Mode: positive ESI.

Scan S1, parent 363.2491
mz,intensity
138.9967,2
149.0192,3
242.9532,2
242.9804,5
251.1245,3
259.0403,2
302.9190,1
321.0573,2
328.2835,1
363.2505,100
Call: The ion is C20H36NaO4+. Another ion of the same compound would help confirm this. tR 207 s.

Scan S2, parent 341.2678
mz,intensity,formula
71.0872,12,
99.0083,100,C4H3O3+
117.0193,91,C4H5O4+
152.0613,23,
165.0688,10,
182.0715,11,
197.0945,14,
215.0199,12,
228.1002,24,
229.1433,22,C12H21O4+ (C8H16 lost)
Call: Ion C20H37O4+, likely [M+H]+ of C20H36O4; structure open. A better scan would help confirm this. tR 209 s.
Ranked candidates for C20H36O4 [M+H]+: Bis(2-ethylhexyl), CCCCC(CC)COC(=O)C=CC(=O)OCC(CC)CCCC, p=0.11; 2-Butenedioic acid (2Z)-, dioctyl ester, CCCCCCCCOC(=O)C=CC(=O)OCCCCCCCC, p=0.03; 4-hexadecoxy-4-oxobut-2-enoic acid, CCCCCCCCCCCCCCCCOC(=O)C=CC(=O)O, p=0.03; 1-O-pentyl 4-O-undecyl (Z)-but-2-enedioate, CCCCCCCCCCCOC(=O)C=CC(=O)OCCCCC, p=0.03; something else, p=0.80

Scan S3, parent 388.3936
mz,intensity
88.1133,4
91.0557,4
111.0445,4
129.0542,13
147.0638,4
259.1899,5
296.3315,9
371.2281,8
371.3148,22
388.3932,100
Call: The ion is C27H50N+. tR 212 s.

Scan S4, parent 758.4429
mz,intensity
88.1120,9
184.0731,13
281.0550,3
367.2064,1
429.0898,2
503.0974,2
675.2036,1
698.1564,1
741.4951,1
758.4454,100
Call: Fragments with one fitting formula: 88.1120 C5H14N+. Formula candidates: C42H64NO11+ (score 0.10, explains 55%). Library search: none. tR 219 s.

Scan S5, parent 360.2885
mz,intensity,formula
88.1139,9,
91.0561,7,
105.0344,15,C7H5O+
119.0865,10,C9H11+
145.1007,9,C11H13+
161.1300,6,
163.0757,72,C10H11O2+ (C13H27N lost)
173.1325,6,C13H17+ (C10H21NO2 lost)
343.1539,20,
360.2893,100,precursor
Call: Best ion formula, uncertain: C23H38NO2+. A better scan would help confirm this. tR 228 s.

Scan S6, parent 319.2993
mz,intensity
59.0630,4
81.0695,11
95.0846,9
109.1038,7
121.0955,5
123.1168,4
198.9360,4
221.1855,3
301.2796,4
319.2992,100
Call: Best ion formula, uncertain: C22H39O+. Another ion of the same compound would help confirm this. tR 230 s.

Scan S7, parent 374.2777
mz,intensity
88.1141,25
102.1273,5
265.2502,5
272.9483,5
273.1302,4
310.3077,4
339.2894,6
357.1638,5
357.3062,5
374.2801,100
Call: Best ion formula, uncertain: C22H36N3O2+. A better scan would help confirm this. tR 230 s.

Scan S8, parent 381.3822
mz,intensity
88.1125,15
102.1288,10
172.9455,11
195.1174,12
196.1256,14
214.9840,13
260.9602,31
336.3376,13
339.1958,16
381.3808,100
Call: Fragments with one fitting formula: 102.1288 C6H16N+, 88.1125 C5H14N+. Formula: undetermined. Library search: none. tR 231 s.

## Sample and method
Source: Mus musculus
Material: sciatic nerve
Enos background: +/+
Genotype: db/db
Health: diabetic
Project: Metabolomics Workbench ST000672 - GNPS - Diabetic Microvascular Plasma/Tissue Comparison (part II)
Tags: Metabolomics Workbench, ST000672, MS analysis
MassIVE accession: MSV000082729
